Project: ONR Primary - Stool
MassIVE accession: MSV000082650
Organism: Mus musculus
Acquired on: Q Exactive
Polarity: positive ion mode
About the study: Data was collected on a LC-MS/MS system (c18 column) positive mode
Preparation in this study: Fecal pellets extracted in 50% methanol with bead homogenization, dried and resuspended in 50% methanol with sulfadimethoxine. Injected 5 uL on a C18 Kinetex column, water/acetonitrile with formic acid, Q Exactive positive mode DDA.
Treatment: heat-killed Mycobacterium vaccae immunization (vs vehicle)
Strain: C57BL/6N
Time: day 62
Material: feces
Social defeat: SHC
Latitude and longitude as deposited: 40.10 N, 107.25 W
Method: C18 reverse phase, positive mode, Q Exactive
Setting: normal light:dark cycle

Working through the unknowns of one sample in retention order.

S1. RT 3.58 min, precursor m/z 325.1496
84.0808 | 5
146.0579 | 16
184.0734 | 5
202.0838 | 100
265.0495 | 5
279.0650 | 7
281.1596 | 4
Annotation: Low-mass fragments fit 84.0808 C5H10N+. Formula candidates: C13H25O9+, score 0.35; C14H21N4O5+, score 0.18.

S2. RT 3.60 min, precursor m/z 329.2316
95.0856 | 8 C7H11+
105.0698 | 8 C8H9+
107.0854 | 25 C8H11+
145.1010 | 9 C11H13+
147.0803 | 100 C10H11O+
161.0967 | 8 C11H13O+
161.1325 | 9 C12H17+
165.0552 | 8 C9H9O3+
173.0960 | 8 C12H13O+
225.1278 | 10
267.1740 | 41
271.0595 | 29
285.1842 | 8
313.1805 | 8
Annotation: Tentative composition C18H33O5+.
Ranked candidates for C18H32O5 [M+H]+: 14% 2,3-dihydroxy-8-(6-pentyloxan-2-yl)oct-7-enoic acid, CCCCCC1CCCC(C=CCCCC(O)C(O)C(=O)O)O1; 86% not listed

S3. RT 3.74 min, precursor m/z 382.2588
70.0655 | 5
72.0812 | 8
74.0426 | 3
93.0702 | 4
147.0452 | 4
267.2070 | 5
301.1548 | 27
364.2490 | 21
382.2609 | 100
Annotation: Tentative composition C21H36NO5+.

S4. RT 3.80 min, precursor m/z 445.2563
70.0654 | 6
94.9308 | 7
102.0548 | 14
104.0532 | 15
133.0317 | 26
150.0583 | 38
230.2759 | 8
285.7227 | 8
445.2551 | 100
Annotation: Low-mass fragments fit 102.0548 C4H8NO2+, 70.0654 C4H8N+.

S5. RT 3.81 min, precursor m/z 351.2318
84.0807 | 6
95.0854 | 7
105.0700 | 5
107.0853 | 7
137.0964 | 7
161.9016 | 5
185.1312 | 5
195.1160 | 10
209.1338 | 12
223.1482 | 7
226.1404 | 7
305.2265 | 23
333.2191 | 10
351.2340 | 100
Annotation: Losses from the precursor: CH2O2 to 305.2265. Low-mass fragments fit 137.0964 C9H13O+, 107.0853 C8H11+, 105.0700 C8H9+, 95.0854 C7H11+, 84.0807 C5H10N+. Often a marker: 84.0807 (lysine or pipecolate immonium); isomers are possible.

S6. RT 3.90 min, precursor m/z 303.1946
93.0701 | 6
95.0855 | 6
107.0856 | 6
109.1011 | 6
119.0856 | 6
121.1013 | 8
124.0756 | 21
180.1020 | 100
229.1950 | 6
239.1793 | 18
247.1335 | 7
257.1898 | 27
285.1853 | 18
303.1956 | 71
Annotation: Tentative composition C19H27O3+. Another ion of the same compound would help confirm this.

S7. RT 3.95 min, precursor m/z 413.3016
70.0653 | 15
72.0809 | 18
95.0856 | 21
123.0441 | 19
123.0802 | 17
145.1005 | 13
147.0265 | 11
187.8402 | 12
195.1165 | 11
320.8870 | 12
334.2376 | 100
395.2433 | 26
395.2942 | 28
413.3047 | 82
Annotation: Formula candidates: C22H41N2O5+, score 0.73. If right, neutral C22H40N2O5, [M+H]+. Assuming C22H41N2O5+: fragments: 334.2376 C20H32NO3+, 195.1165 C15H15+, 145.1005 C11H13+, 123.0802 C8H11O+, 123.0441 C7H7O2+, 95.0856 C7H11+, 72.0809 C4H10N+, 70.0653 C4H8N+.

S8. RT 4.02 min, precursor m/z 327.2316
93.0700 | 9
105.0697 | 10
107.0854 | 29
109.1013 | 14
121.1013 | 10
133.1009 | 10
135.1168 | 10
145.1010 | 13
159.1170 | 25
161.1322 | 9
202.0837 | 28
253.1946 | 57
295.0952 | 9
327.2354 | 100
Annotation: Low-mass fragments fit 161.1322 C12H17+, 159.1170 C12H15+, 145.1010 C11H13+, 135.1168 C10H15+, 133.1009 C10H13+, 121.1013 C9H13+, 109.1013 C8H13+, 107.0854 C8H11+, 105.0697 C8H9+, 93.0700 C7H9+.

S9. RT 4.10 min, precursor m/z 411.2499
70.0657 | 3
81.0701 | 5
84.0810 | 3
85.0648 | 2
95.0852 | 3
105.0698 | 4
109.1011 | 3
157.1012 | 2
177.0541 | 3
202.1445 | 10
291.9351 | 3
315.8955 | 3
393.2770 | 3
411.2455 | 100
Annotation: Low-mass fragments fit 157.1012 C12H13+, 109.1011 C8H13+, 105.0698 C8H9+, 95.0852 C7H11+, 85.0648 C5H9O+, 84.0810 C5H10N+, 81.0701 C6H9+, 70.0657 C4H8N+. Often a marker: 84.0810 (lysine or pipecolate immonium), 70.0657 (proline immonium); isomers are possible.

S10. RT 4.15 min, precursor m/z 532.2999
52.0607 | 6
86.0965 | 15 C5H12N+
102.8501 | 5
104.1070 | 100 C5H14NO+
146.9598 | 7
146.9818 | 11 C2H5NaO4P+
256.8826 | 7
349.2350 | 26 C19H34NaO4+
473.2305 | 11
Annotation: Ion C24H48NNaO8P+, likely [M+Na]+ of C24H48NO8P; structure open.

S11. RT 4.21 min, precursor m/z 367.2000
72.0810 | 14 C4H10N+
103.0543 | 7 C8H7+
131.0491 | 100 C9H7O+
132.0526 | 4
202.1225 | 16 C13H16NO+
219.1494 | 16 C13H19N2O+
220.1339 | 8 C13H18NO2+
237.1596 | 10 C13H21N2O2+
263.1384 | 5 C14H19N2O3+
367.2029 | 19 precursor
Annotation: Ion C22H27N2O3+, likely [M+H]+ of C22H26N2O3; structure open.
Ranked candidates for C22H26N2O3 [M+H]+: 13% O=C(C=Cc1ccccc1)NCCCCNC(=O)CCc1ccc(O)cc1 (in silico); 5% O=C(C=Cc1ccccc1)NCCCCNC(=O)C(O)Cc1ccccc1 (in silico); 82% not listed

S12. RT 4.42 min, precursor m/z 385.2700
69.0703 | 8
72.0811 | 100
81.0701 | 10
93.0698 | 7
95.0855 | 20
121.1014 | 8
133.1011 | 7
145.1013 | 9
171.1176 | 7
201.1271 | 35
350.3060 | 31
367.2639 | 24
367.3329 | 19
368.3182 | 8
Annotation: Low-mass fragments fit 171.1176 C13H15+, 145.1013 C11H13+, 133.1011 C10H13+, 121.1014 C9H13+, 95.0855 C7H11+, 93.0698 C7H9+, 81.0701 C6H9+, 72.0811 C4H10N+, 69.0703 C5H9+.

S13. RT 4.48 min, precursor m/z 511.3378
67.0545 | 9 C5H7+
72.0812 | 11 C4H10N+
81.0702 | 32 C6H9+
95.0854 | 9 C7H11+
147.0804 | 14 C10H11O+
150.0915 | 82 C9H12NO+
151.0748 | 13 C9H11O2+
158.9593 | 9
163.0756 | 10 C10H11O2+
175.1114 | 12 C12H15O+
344.2577 | 13 C22H34NO2+
413.2654 | 14 C21H37N2O6+ (loss of C6H10O)
439.2958 | 65 C27H39N2O3+ (loss of H8O4)
457.3053 | 100 C27H41N2O4+ (loss of 3 H2O)
Annotation: Ion C27H47N2O7+, likely [M+H]+ of C27H46N2O7; structure open. This scan alone may not settle the call.

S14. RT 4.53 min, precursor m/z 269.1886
91.9084 | 8
91.9135 | 11
93.0698 | 9 C7H9+
95.0854 | 7 C7H11+
105.0696 | 8 C8H9+
143.0852 | 14 C11H11+
145.1014 | 8 C11H13+
147.1170 | 9 C11H15+
157.1011 | 7 C12H13+
195.1175 | 8 C15H15+ (loss of C4H10O)
209.1324 | 12 C16H17+ (loss of C3H8O)
239.0960 | 8
251.1796 | 13 C19H23+ (loss of H2O)
269.1899 | 100 precursor
Annotation: Tentative composition C19H25O+. This scan alone may not settle the call.

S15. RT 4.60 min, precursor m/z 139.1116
55.0547 | 17 C4H7+ (loss of C5H8O)
56.9653 | 58
67.0546 | 14 C5H7+ (loss of C4H8O)
69.0702 | 37 C5H9+ (loss of C4H6O)
74.0967 | 53
79.0545 | 19 C6H7+ (loss of C3H8O)
81.0700 | 33 C6H9+ (loss of C3H6O)
83.0494 | 14 C5H7O+ (loss of C4H8)
93.0699 | 42 C7H9+ (loss of C2H6O)
95.0855 | 36 C7H11+ (loss of C2H4O)
97.0649 | 22 C6H9O+ (loss of C3H6)
116.9724 | 24
121.1012 | 34 C9H13+ (loss of H2O)
139.1118 | 100 precursor
Annotation: Ion formula C9H15O+; adduct and structure open.
Ranked candidates: 5% Trans,cis-2,6-Nonadienal, CCC=CCCC=CC=O as [M+H]+; 5% 4-Hydroxynonenal, CCCCCC(O)C=CC=O as [M+H-H2O]+; 3% 2-prop-2-enylcyclohexan-1-one, C=CCC1CCCCC1=O as [M+H]+; 87% not listed

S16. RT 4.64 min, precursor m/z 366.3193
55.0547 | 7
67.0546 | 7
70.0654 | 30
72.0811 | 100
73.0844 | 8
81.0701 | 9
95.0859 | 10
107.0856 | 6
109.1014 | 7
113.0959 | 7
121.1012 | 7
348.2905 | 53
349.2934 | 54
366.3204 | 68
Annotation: A weak lead: FA 18:3;O amide of putrescine, C22H40N2O2, [M+H]+. What was isolated is the M+1 isotope of that ion.

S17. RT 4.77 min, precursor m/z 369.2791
107.0856 | 40 C8H11+
133.1013 | 18 C10H13+
145.1008 | 15 C11H13+
159.1174 | 22 C12H15+
161.1330 | 14 C12H17+
171.1164 | 17 C13H15+
183.1170 | 14 C14H15+
185.1322 | 13 C14H17+
197.1333 | 19 C15H17+
213.1640 | 18 C16H21+
225.1638 | 15 C17H21+
228.0478 | 22
335.2372 | 46 C24H31O+ (loss of CH6O)
353.2477 | 100 C24H33O2+ (loss of CH4)
Annotation: Ion C25H37O2+, likely [M+H-2H2O]+ of C25H40O4; structure open. This scan alone may not settle the call.

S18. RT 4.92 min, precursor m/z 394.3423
72.0812 | 4 C4H10N+
81.0700 | 5 C6H9+
95.0855 | 4 C7H11+
100.0757 | 100 C5H10NO+
107.0856 | 6 C8H11+
109.1013 | 10 C8H13+
159.1171 | 6 C12H15+
278.2476 | 15 C18H32NO+
394.3437 | 81 precursor
Annotation: Ion C23H44N3O2+, likely [M+H]+ of C23H43N3O2; structure open.
Ranked candidates for C23H43N3O2 [M+H]+: 14% CCCCCC=CCC=CCCCC(=O)NCCCCNCCCNC(C)=O (in silico); 86% not listed

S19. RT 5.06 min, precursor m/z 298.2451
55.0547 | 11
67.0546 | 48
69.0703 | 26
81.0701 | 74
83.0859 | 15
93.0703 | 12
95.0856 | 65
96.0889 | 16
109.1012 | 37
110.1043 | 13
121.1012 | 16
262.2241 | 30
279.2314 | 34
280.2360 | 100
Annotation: Ion formula C18H33O3+; adduct and structure open. What was isolated is the M+1 isotope of that ion.

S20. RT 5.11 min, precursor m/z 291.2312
69.0702 | 48 C5H9+
81.0700 | 77 C6H9+
93.0699 | 77 C7H9+
95.0855 | 69 C7H11+
107.0853 | 82 C8H11+
119.0855 | 44 C9H11+
121.1016 | 75 C9H13+
135.1167 | 79 C10H15+
147.1171 | 40 C11H15+
149.1325 | 48 C11H17+
161.1326 | 25 C12H17+
166.0864 | 100
273.1844 | 55
291.2286 | 97 precursor
Annotation: Ion formula C19H31O2+; adduct and structure open. Class: Fatty Acyls.

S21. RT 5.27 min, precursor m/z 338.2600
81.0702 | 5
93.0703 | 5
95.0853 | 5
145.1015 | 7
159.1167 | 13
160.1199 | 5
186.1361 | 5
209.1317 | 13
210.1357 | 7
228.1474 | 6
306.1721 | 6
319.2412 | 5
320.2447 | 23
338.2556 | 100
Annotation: Low-mass fragments fit 159.1167 C12H15+, 145.1015 C11H13+, 95.0853 C7H11+, 93.0703 C7H9+, 81.0702 C6H9+.

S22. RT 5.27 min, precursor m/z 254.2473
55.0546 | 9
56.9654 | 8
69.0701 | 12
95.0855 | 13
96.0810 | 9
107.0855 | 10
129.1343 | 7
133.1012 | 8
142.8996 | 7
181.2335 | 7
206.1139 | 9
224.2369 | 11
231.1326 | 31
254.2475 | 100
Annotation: Ion formula C16H32NO+; adduct and structure open. This scan alone may not settle the call.

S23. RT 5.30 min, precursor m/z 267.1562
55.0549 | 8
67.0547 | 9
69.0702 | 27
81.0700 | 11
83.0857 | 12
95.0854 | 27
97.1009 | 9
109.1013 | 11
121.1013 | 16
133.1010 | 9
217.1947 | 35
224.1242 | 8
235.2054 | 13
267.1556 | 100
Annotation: Low-mass fragments fit 109.1013 C8H13+, 97.1009 C7H13+, 95.0854 C7H11+, 83.0857 C6H11+, 81.0700 C6H9+, 69.0702 C5H9+, 67.0547 C5H7+, 55.0549 C4H7+.

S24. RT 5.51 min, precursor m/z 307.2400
67.0545 | 6 C5H7+
81.0702 | 6 C6H9+
93.0699 | 8 C7H9+
95.0854 | 17 C7H11+
107.0857 | 7 C8H11+
121.1013 | 8 C9H13+
145.1011 | 18 C11H13+
147.1169 | 16 C11H15+
151.1118 | 9
159.1170 | 7 C12H15+
197.1324 | 8 C15H17+
211.1478 | 8 C16H19+ (loss of C7H12)
275.2000 | 22
307.2428 | 100 precursor
Annotation: Tentative composition C23H31+. Another ion of the same compound would help confirm this.

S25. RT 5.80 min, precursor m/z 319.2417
95.0856 | 3 C7H11+
109.1007 | 3 C8H13+
121.1010 | 4 C9H13+
159.1166 | 4 C12H15+
185.1327 | 12 C14H17+
197.1335 | 5 C15H17+
199.1474 | 3 C15H19+
209.1323 | 10 C16H17+
211.1479 | 17 C16H19+
223.1481 | 22 C17H19+ (loss of C7H12)
225.1636 | 5 C17H21+ (loss of C7H10)
237.1644 | 6 C18H21+ (loss of C6H10)
263.1796 | 6 C20H23+ (loss of C4H8)
319.2413 | 100 precursor
Annotation: Tentative composition C24H31+.

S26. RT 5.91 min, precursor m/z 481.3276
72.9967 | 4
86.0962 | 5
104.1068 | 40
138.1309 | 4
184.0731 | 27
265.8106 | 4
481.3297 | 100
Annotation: Low-mass fragments fit 104.1068 C5H14NO+, 86.0962 C5H12N+. Often a marker: 104.1068 (choline); isomers are possible.

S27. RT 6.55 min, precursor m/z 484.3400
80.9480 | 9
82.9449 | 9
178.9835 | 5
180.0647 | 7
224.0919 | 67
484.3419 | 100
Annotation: Formula candidates: C23H51NO7P+, score 0.24; C30H46NO4+, score 0.08.

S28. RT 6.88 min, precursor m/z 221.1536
79.0543 | 12 C6H7+
93.0700 | 35 C7H9+
113.9637 | 14
119.0857 | 33 C9H11+
121.1009 | 31 C9H13+
123.0801 | 11 C8H11O+ (loss of C6H10O)
137.0960 | 11 C9H13O+ (loss of C5H8O)
138.9589 | 39
156.9698 | 100
161.1329 | 25 C12H17+ (loss of C2H4O2)
175.1482 | 15 C13H19+ (loss of CH2O2)
185.1324 | 35 C14H17+ (loss of 2 H2O)
203.1431 | 41 C14H19O+ (loss of H2O)
221.1528 | 70 precursor
Annotation: Ion formula C14H21O2+; adduct and structure open. This scan alone may not settle the call.

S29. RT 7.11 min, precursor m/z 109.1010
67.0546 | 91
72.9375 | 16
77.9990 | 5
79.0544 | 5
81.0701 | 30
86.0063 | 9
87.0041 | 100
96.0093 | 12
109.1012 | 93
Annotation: Ion formula C8H13+; adduct and structure open.
